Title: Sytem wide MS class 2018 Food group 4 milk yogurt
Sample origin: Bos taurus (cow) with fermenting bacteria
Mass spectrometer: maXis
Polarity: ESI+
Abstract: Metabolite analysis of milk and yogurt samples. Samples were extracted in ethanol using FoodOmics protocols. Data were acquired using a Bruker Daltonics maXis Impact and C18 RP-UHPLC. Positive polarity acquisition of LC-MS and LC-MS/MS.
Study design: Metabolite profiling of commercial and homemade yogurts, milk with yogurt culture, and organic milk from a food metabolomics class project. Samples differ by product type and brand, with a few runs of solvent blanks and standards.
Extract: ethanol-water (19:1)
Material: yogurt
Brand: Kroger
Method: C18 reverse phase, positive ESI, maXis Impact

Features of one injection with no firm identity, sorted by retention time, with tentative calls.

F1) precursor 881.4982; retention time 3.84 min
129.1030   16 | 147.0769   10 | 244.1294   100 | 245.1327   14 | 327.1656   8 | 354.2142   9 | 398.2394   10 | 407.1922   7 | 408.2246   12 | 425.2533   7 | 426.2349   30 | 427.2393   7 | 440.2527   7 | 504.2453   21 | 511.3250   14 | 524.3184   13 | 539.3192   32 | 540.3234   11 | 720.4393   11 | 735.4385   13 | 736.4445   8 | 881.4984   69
Small ions: 147.0769 C5H11N2O3+, 129.1030 C6H13N2O+. Formula: undetermined. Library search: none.

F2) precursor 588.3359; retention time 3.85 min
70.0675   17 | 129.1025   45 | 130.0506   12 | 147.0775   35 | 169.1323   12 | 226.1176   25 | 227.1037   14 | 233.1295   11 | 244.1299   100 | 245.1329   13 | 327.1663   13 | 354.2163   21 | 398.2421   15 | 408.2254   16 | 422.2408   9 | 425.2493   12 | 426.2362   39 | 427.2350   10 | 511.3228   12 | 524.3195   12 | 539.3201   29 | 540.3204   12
Small ions: 147.0775 C5H11N2O3+, 130.0506 C5H8NO3+. Formula: undetermined. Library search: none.

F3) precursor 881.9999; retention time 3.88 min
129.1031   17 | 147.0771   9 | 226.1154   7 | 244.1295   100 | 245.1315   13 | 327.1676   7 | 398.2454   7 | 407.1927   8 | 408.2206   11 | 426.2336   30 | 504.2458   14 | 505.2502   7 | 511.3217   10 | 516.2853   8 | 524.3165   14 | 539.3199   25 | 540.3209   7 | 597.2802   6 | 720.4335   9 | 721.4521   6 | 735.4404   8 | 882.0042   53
Small ions: 147.0771 C5H11N2O3+, 129.1031 C6H13N2O+. Formula: undetermined. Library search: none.

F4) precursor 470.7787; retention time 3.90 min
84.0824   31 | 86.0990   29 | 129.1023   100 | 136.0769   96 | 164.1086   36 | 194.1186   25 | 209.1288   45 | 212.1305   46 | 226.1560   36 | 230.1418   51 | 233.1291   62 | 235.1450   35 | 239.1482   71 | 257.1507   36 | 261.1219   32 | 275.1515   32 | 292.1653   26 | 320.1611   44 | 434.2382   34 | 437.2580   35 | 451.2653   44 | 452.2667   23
Small ions: 164.1086 C10H14NO+, 136.0769 C8H10NO+. Commonly read as 136.0769 (tyrosine immonium), though other structures fit. Formula: undetermined. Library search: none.

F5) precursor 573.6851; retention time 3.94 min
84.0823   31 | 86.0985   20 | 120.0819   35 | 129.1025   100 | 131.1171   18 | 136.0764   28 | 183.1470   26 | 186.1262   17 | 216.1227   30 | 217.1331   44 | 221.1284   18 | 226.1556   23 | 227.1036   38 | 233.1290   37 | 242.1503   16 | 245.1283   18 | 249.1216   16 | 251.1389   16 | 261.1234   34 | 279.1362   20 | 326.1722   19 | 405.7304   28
Small ions: 136.0764 C8H10NO+, 120.0819 C8H10N+. Commonly read as 136.0764 (tyrosine immonium), 120.0819 (phenylalanine immonium), though other structures fit. Formula: undetermined. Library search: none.

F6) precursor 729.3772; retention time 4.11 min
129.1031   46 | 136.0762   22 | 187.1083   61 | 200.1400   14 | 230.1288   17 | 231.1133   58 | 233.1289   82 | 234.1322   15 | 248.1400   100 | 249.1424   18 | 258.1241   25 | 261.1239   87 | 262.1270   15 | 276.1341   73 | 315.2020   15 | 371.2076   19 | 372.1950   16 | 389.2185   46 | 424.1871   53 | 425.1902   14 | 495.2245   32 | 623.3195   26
Small ions: 129.1031 C6H13N2O+. Formula: undetermined. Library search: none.

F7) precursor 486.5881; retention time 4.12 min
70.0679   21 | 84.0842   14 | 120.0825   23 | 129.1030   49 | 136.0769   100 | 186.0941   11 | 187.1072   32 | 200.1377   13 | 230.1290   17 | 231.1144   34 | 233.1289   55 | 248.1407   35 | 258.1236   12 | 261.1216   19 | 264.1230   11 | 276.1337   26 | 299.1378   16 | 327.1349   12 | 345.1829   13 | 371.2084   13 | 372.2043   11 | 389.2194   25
Small ions: 136.0769 C8H10NO+, 129.1030 C6H13N2O+. Commonly read as 136.0769 (tyrosine immonium), though other structures fit. Formula: undetermined. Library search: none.

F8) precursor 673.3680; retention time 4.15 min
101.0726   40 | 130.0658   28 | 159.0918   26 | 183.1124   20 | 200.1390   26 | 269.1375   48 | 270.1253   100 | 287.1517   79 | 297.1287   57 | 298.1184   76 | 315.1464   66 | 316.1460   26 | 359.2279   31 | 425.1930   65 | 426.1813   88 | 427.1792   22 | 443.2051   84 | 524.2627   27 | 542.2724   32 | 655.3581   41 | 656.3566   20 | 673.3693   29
Likely formula C32H48N8O8 ([M+H]+, ion C32H49N8O8+). Likely class: Polypeptides. (p = 0.90).
Chance of each structure for C32H48N8O8 [M+H]+: CC(C)CC(NC(=O)C(NC(=O)C(CCC(N)=O)NC(=O)C(Cc1c[nH]c2ccccc12)NC(=O)C(N)CCC(N)=O)C(C)C)C(=O)O (in silico) 0.12; not listed 0.88
Fragment ions: 673.3693 C32H49N8O8+ (precursor); 655.3581 C32H47N8O7+ (loss of H2O); 524.2627 C26H34N7O5+; 443.2051 C21H27N6O5+; 427.1792 C24H27O7+; 359.2279 C11H31N6O7+; 316.1460 C20H18N3O+; 270.1253 C15H16N3O2+; 269.1375 C10H17N6O3+; 183.1124 C7H13N5O+•; 159.0918 C10H11N2+; 130.0658 C9H8N+

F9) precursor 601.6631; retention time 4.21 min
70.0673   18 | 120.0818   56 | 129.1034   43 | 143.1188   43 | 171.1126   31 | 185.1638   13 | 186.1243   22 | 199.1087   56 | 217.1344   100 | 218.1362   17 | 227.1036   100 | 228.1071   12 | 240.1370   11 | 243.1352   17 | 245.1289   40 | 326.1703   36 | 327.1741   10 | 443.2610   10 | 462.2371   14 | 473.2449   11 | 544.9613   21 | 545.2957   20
Small ions: 143.1188 C7H15N2O+, 129.1034 C6H13N2O+, 120.0818 C8H10N+. Commonly read as 120.0818 (phenylalanine immonium), though other structures fit. Formula: undetermined. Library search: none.

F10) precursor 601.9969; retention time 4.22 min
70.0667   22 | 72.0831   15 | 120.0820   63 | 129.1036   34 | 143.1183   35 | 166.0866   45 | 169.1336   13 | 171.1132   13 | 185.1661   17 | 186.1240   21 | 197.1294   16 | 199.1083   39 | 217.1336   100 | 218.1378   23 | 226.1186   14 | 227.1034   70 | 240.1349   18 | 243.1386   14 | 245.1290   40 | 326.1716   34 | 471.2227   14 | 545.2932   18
Small ions: 129.1036 C6H13N2O+, 120.0820 C8H10N+. Commonly read as 120.0820 (phenylalanine immonium), though other structures fit. Formula: undetermined. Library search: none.

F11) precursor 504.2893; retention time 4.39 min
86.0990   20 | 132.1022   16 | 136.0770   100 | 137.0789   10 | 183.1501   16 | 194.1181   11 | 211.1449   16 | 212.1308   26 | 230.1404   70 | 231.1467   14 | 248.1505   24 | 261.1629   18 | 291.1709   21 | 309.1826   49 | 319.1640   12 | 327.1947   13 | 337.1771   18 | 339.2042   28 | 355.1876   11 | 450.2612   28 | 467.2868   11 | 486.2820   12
Mass differences fit H2O to 486.2820, 3 H2O to 450.2612. Small ions: 136.0770 C8H10NO+. Commonly read as 136.0770 (tyrosine immonium), though other structures fit. Formula: undetermined. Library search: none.

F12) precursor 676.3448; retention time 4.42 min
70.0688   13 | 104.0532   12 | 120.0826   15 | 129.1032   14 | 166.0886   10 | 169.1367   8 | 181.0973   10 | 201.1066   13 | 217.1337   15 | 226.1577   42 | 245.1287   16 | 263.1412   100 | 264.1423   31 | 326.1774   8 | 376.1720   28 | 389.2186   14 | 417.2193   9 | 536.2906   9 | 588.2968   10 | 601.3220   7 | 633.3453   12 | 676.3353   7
Small ions: 129.1032 C6H13N2O+. Formula: undetermined. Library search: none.

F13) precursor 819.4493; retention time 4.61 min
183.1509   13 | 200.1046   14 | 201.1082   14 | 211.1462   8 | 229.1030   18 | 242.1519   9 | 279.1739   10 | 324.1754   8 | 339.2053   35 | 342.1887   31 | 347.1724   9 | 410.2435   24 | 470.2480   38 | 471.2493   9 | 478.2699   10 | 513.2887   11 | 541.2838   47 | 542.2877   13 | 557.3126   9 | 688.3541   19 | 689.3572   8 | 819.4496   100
Formula: undetermined. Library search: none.

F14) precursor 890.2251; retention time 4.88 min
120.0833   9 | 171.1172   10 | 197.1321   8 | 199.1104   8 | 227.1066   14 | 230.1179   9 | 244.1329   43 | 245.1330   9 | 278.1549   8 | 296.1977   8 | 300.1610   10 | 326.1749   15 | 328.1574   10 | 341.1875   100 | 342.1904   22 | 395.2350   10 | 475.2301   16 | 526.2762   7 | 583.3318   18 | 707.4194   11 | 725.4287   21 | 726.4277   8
Small ions: 171.1172 C13H15+. Formula: undetermined. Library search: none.

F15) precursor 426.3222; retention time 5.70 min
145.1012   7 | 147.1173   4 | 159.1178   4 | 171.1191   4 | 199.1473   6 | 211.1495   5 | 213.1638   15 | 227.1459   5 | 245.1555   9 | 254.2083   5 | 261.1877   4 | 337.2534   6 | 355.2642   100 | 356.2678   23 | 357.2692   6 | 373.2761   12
Ranked ion formulas (unconfirmed): C24H44NO5+ (43% of fragment height). If right, neutral C24H40O5, [M+NH4]+. If C24H44NO5+: fragments: 373.2761 C24H37O3+, 355.2642 C24H35O2+, 337.2534 C24H33O+, 211.1495 C16H19+, 159.1178 C12H15+, 147.1173 C11H15+, 145.1012 C11H13+. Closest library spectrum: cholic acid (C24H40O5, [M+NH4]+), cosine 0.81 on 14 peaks; too weak to name it.

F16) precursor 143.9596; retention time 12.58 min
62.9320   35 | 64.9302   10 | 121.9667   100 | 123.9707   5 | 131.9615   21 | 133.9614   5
Likely inorganic or metal-containing ion. (p = 0.80)
